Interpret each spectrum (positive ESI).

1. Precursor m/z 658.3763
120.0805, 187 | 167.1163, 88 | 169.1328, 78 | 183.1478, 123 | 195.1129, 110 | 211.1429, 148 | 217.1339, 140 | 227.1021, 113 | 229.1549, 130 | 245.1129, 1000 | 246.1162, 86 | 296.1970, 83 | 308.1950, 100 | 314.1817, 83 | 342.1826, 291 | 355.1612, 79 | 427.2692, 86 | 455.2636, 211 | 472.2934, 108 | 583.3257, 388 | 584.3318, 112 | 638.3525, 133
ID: By mass alone: 120.0805 C8H10N+. Elutes at 335 s.

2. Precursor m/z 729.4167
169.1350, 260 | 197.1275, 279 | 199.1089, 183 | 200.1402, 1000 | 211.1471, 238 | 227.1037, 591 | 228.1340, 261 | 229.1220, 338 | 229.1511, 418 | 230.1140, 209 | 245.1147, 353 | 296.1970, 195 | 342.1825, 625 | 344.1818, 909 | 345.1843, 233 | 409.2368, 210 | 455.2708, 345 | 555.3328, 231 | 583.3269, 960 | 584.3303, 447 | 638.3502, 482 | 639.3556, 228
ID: Mass differences fit C3H9NO2 to 638.3502. Elutes at 343 s.

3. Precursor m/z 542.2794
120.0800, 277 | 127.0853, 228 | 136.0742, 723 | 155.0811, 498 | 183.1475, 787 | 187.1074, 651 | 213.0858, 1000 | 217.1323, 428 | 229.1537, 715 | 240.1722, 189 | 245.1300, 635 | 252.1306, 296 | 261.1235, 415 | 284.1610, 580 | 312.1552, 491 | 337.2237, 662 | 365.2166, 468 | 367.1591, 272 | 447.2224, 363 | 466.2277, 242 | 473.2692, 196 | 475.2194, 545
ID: By mass alone: 120.0800 C8H10N+. Elutes at 353 s.

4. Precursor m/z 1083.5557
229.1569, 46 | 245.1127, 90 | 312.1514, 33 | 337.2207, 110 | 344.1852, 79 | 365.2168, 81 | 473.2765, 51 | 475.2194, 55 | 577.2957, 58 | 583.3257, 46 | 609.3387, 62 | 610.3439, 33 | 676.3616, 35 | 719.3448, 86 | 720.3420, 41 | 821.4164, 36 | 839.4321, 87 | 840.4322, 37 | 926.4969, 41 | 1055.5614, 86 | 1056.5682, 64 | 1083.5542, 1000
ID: Mass differences fit CO to 1055.5614. Elutes at 354 s.

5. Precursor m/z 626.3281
116.0696, 92 C5H10NO2+ | 183.1487, 644 C10H19N2O+ | 184.1519, 88 | 188.0434, 175 C9H6N3O2+ | 189.0488, 34 | 206.0553, 205 C9H8N3O3+ | 211.1428, 461 C11H19N2O2+ | 212.1482, 46 | 229.1554, 124 | 273.1332, 862 | 274.1359, 155 | 301.1288, 563 | 302.1342, 75 | 326.2068, 150 | 327.2131, 31 | 398.1782, 156 | 399.1878, 32 | 541.0099, 139 | 559.0213, 32 | 622.0248, 75 | 623.0309, 1000 | 624.0325, 242
ID: Likely formula C31H43N7O7 ([M+H]+, ion C31H44N7O7+). Elutes at 359 s.

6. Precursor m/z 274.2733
102.0852, 45 | 106.0878, 47 | 111.0555, 46 | 125.0887, 45 | 133.0954, 54 | 150.1300, 56 | 167.1447, 43 | 174.0712, 54 | 206.0712, 45 | 212.2347, 79 C14H30N+ (C2H6O2 lost) | 220.0112, 49 | 222.0285, 44 | 230.2473, 86 C14H32NO+ (C2H4O lost) | 235.1766, 45 | 254.2468, 125 | 256.2619, 509 C16H34NO+ (H2O lost) | 258.2811, 47 | 274.2726, 1000 C16H36NO2+ precursor
ID: Likely formula C16H35NO2 ([M+H]+, ion C16H36NO2+). Elutes at 363 s.

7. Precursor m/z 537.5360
210.1894, 20 | 255.2562, 19 | 271.2724, 18 | 281.0656, 15 | 281.2931, 159 C18H37N2+ | 282.2776, 1000 C18H36NO+ | 283.2775, 227 | 284.2879, 27 | 299.2532, 18 | 299.3038, 261 C18H39N2O+ | 300.3039, 31 | 310.3034, 16 | 310.3244, 19 | 343.1290, 17 | 355.0691, 20
ID: [M+H]+ of C34H68N2O2; a weak lead is N-[2-(hexadecanoylamino)ethyl]hexadecanamide, CCCCCCCCCCCCCCCC(=O)NCCNC(=O)CCCCCCCCCCCCCCC or something close to it. Class: Fatty Acyls. Elutes at 382 s.
Ranked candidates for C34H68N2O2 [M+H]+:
N-[2-(hexadecanoylamino)ethyl]hexadecanamide, CCCCCCCCCCCCCCCC(=O)NCCNC(=O)CCCCCCCCCCCCCCC 68%
other 32%

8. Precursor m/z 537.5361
112.0207, 14 | 124.9976, 16 | 169.0469, 12 | 198.8620, 18 | 237.1446, 16 | 256.2624, 20 | 273.2620, 12 | 281.2916, 175 C18H37N2+ | 282.2223, 28 | 282.2779, 1000 C18H36NO+ | 283.2820, 137 | 284.2809, 18 | 299.0628, 24 | 299.1470, 12 | 299.3026, 208 C18H39N2O+ | 300.0647, 14 | 300.3086, 29 | 310.3138, 34 | 373.0731, 13 | 519.5312, 12
ID: [M+H]+ of C34H68N2O2; a weak lead is N-[2-(hexadecanoylamino)ethyl]hexadecanamide, CCCCCCCCCCCCCCCC(=O)NCCNC(=O)CCCCCCCCCCCCCCC or something close to it. Class: Fatty Acyls. Elutes at 385 s.
Ranked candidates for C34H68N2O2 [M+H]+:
N-[2-(hexadecanoylamino)ethyl]hexadecanamide, CCCCCCCCCCCCCCCC(=O)NCCNC(=O)CCCCCCCCCCCCCCC 67%
other 33%

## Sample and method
Species: Staphylococcus aureus
Acquired on: impact
Strain: LAC
Medium: CA-MHB
Method: positive polarity, MS2
Time: 2.5 h
Project: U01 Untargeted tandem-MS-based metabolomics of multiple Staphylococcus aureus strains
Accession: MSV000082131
